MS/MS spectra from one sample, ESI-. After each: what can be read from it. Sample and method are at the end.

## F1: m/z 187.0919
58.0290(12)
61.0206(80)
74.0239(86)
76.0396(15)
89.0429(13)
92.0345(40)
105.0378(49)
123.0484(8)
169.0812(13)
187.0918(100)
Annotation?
Neutral losses: H2O to 169.0812.

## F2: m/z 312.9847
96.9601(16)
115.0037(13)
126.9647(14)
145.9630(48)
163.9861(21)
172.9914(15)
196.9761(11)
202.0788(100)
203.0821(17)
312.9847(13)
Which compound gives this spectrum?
The ion is C12H9O6S2-. This scan alone may not settle the call. Some main peaks are unassigned, so the spectrum may be mixed.

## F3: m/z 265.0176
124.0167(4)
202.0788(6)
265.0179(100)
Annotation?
C12H9O5S-; most likely C12H10O5S as [M-H]-. No structure assigned.

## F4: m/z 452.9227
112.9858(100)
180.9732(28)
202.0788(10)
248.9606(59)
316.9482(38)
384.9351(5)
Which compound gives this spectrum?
Reads as inorganic or metal-containing ion. Confidence 0.80.

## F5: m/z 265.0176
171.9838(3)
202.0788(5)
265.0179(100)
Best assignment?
C12H9O5S-; most likely C12H10O5S as [M-H]-. No structure assigned.

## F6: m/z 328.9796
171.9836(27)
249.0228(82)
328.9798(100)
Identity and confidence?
C12H9O7S2-; most likely C12H10O7S2 as [M-H]-. No structure assigned. Confidence 1.00.
Assigned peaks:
  171.9836 C6H4O4S-•
  249.0228 C12H9O4S-
  328.9798 precursor
Structure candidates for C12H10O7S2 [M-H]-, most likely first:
  4-(4-sulfophenoxy)benzenesulfonic acid, O=S(=O)(O)c1ccc(Oc2ccc(S(=O)(=O)O)cc2)cc1 (0.46)
  not listed (0.54)

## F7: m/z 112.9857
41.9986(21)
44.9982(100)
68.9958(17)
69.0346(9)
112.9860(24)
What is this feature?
Tentative composition C2F3O2-. Some main peaks are unassigned, so the spectrum may be mixed.

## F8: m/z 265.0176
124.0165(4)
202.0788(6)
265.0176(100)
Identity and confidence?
C12H9O5S-; most likely C12H10O5S as [M-H]-. No structure assigned.

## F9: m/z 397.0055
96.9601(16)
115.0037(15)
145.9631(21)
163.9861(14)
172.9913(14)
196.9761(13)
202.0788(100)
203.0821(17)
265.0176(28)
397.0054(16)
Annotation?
Formula candidates: C16H13O8S2-, score 0.08.

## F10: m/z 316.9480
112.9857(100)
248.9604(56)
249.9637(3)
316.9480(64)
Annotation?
Reads as inorganic or metal-containing ion. Confidence 0.65.

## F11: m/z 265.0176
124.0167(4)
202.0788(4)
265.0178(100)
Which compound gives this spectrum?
C12H9O5S-; most likely C12H10O5S as [M-H]-. No structure assigned.

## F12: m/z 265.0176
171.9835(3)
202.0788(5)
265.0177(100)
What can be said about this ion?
C12H9O5S-; most likely C12H10O5S as [M-H]-. No structure assigned.

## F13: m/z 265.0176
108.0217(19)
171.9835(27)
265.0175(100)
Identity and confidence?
C12H9O5S-; most likely C12H10O5S as [M-H]-. No structure assigned. Likely class: Benzene and substituted derivatives. Confidence 0.99.
Assigned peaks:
  108.0217 C6H4O2-•
  171.9835 C6H4O4S-•
  265.0175 precursor
Structure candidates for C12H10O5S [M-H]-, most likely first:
  4-(4-hydroxyphenoxy)benzenesulfonic acid, O=S(=O)(O)c1ccc(Oc2ccc(O)cc2)cc1 (0.48)
  4-(2-hydroxyphenoxy)benzenesulfonic acid, O=S(=O)(O)c1ccc(Oc2ccccc2O)cc1 (0.04)
  not listed (0.48)

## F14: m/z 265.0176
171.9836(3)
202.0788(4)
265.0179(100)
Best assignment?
C12H9O5S-; most likely C12H10O5S as [M-H]-. No structure assigned.

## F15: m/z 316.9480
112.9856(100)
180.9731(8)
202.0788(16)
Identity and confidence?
Reads as inorganic or metal-containing ion. Confidence 0.80.

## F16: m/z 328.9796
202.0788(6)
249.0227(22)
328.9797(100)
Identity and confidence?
C12H9O7S2-; most likely C12H10O7S2 as [M-H]-. No structure assigned. Confidence 0.98.
Assigned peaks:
  249.0227 C12H9O4S-
  328.9797 precursor
Structure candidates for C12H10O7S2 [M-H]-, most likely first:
  4-(4-sulfophenoxy)benzenesulfonic acid, O=S(=O)(O)c1ccc(Oc2ccc(S(=O)(=O)O)cc2)cc1 (0.24)
  4-hydroxy-3-(4-sulfophenyl)benzenesulfonic acid, O=S(=O)(O)c1ccc(-c2cc(S(=O)(=O)O)ccc2O)cc1 (0.04)
  2-hydroxy-5-phenylbenzene-1,3-disulfonic acid, O=S(=O)(O)c1cc(-c2ccccc2)cc(S(=O)(=O)O)c1O (0.04)
  not listed (0.68)

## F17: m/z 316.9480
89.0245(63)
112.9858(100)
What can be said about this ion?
Reads as inorganic or metal-containing ion. This scan alone may not settle the call. Confidence 0.78.

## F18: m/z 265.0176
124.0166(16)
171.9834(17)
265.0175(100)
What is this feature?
C12H9O5S-; most likely C12H10O5S as [M-H]-. No structure assigned. Confidence 0.79.
Assigned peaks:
  124.0166 C6H4O3-•
  171.9834 C6H4O4S-•
  265.0175 precursor

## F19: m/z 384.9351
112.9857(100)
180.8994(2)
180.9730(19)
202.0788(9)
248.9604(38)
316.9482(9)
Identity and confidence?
Reads as salt cluster ion (C6O6F9Na2-). Confidence 0.96.

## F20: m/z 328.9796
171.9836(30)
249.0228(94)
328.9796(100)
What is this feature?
C12H9O7S2-; most likely C12H10O7S2 as [M-H]-. No structure assigned. Confidence 1.00.
Assigned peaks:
  171.9836 C6H4O4S-•
  249.0228 C12H9O4S-
  328.9796 precursor
Structure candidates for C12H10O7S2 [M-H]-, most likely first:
  4-(4-sulfophenoxy)benzenesulfonic acid, O=S(=O)(O)c1ccc(Oc2ccc(S(=O)(=O)O)cc2)cc1 (0.46)
  not listed (0.54)

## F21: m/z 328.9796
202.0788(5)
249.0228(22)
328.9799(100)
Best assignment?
C12H9O7S2-; most likely C12H10O7S2 as [M-H]-. No structure assigned. Confidence 0.98.
Assigned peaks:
  249.0228 C12H9O4S-
  328.9799 precursor
Structure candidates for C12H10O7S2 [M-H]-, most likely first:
  4-(4-sulfophenoxy)benzenesulfonic acid, O=S(=O)(O)c1ccc(Oc2ccc(S(=O)(=O)O)cc2)cc1 (0.24)
  4-hydroxy-3-(4-sulfophenyl)benzenesulfonic acid, O=S(=O)(O)c1ccc(-c2cc(S(=O)(=O)O)ccc2O)cc1 (0.04)
  2-hydroxy-5-phenylbenzene-1,3-disulfonic acid, O=S(=O)(O)c1cc(-c2ccccc2)cc(S(=O)(=O)O)c1O (0.04)
  not listed (0.68)

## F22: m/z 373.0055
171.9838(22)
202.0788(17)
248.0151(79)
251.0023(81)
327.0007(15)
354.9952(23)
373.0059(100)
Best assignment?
Formula candidates: C17H10ClN2O4S-, score 0.76. Assuming C17H10ClN2O4S-: assigned ions: 354.9952 C17H8ClN2O3S-, 327.0007 C16H8ClN2O2S-. Neutral losses: H2O to 354.9952, CH2O2 to 327.0007.

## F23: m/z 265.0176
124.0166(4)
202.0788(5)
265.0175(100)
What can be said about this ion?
C12H9O5S-; most likely C12H10O5S as [M-H]-. No structure assigned.

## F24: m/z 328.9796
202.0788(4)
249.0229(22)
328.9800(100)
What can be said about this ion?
C12H9O7S2-; most likely C12H10O7S2 as [M-H]-. No structure assigned. Confidence 0.98.
Assigned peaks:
  249.0229 C12H9O4S-
  328.9800 precursor
Structure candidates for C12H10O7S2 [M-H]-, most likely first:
  4-(4-sulfophenoxy)benzenesulfonic acid, O=S(=O)(O)c1ccc(Oc2ccc(S(=O)(=O)O)cc2)cc1 (0.24)
  4-hydroxy-3-(4-sulfophenyl)benzenesulfonic acid, O=S(=O)(O)c1ccc(-c2cc(S(=O)(=O)O)ccc2O)cc1 (0.04)
  2-hydroxy-5-phenylbenzene-1,3-disulfonic acid, O=S(=O)(O)c1cc(-c2ccccc2)cc(S(=O)(=O)O)c1O (0.04)
  not listed (0.68)

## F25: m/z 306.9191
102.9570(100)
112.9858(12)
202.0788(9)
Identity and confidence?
Reads as inorganic or metal-containing ion. This scan alone may not settle the call. Confidence 0.78.

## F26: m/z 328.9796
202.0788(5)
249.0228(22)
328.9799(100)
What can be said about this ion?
C12H9O7S2-; most likely C12H10O7S2 as [M-H]-. No structure assigned. Confidence 0.98.
Assigned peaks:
  249.0228 C12H9O4S-
  328.9799 precursor
Structure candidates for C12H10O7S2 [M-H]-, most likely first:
  4-(4-sulfophenoxy)benzenesulfonic acid, O=S(=O)(O)c1ccc(Oc2ccc(S(=O)(=O)O)cc2)cc1 (0.24)
  4-hydroxy-3-(4-sulfophenyl)benzenesulfonic acid, O=S(=O)(O)c1ccc(-c2cc(S(=O)(=O)O)ccc2O)cc1 (0.04)
  2-hydroxy-5-phenylbenzene-1,3-disulfonic acid, O=S(=O)(O)c1cc(-c2ccccc2)cc(S(=O)(=O)O)c1O (0.04)
  not listed (0.68)

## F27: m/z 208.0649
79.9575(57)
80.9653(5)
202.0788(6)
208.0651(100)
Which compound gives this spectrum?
Tentatively 3[N-Morpholino]propane sulfonic acid, O=S(=O)(O)CCCN1CCOCC1 or a related isomer (C7H15NO4S, [M-H]-). Confidence 0.52.
Assigned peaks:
  80.9653 HO3S-
  208.0651 precursor
Structure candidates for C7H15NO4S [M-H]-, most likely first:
  3[N-Morpholino]propane sulfonic acid, O=S(=O)(O)CCCN1CCOCC1 (0.29)
  not listed (0.71)

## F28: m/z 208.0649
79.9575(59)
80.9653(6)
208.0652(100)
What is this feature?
C7H14NO4S-; most likely C7H15NO4S as [M-H]-. No structure assigned. Confidence 1.00.
Assigned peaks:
  80.9653 HO3S-
  208.0652 precursor

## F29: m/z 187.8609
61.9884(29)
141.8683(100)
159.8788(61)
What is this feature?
Reads as inorganic or metal-containing ion. Confidence 0.80.

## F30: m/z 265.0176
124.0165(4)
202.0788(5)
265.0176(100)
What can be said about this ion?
C12H9O5S-; most likely C12H10O5S as [M-H]-. No structure assigned.

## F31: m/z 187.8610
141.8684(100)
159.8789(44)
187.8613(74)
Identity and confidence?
Reads as inorganic or metal-containing ion. Confidence 0.80.

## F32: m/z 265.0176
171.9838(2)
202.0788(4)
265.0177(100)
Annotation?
C12H9O5S-; most likely C12H10O5S as [M-H]-. No structure assigned.

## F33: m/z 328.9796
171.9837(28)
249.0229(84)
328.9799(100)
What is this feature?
C12H9O7S2-; most likely C12H10O7S2 as [M-H]-. No structure assigned. Confidence 1.00.
Assigned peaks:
  171.9837 C6H4O4S-•
  249.0229 C12H9O4S-
  328.9799 precursor
Structure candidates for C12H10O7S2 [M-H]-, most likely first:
  4-(4-sulfophenoxy)benzenesulfonic acid, O=S(=O)(O)c1ccc(Oc2ccc(S(=O)(=O)O)cc2)cc1 (0.46)
  not listed (0.54)

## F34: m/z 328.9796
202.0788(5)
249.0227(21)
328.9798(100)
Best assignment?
C12H9O7S2-; most likely C12H10O7S2 as [M-H]-. No structure assigned. Confidence 0.98.
Assigned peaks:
  249.0227 C12H9O4S-
  328.9798 precursor
Structure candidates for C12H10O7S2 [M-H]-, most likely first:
  4-(4-sulfophenoxy)benzenesulfonic acid, O=S(=O)(O)c1ccc(Oc2ccc(S(=O)(=O)O)cc2)cc1 (0.24)
  4-hydroxy-3-(4-sulfophenyl)benzenesulfonic acid, O=S(=O)(O)c1ccc(-c2cc(S(=O)(=O)O)ccc2O)cc1 (0.04)
  2-hydroxy-5-phenylbenzene-1,3-disulfonic acid, O=S(=O)(O)c1cc(-c2ccccc2)cc(S(=O)(=O)O)c1O (0.04)
  not listed (0.68)
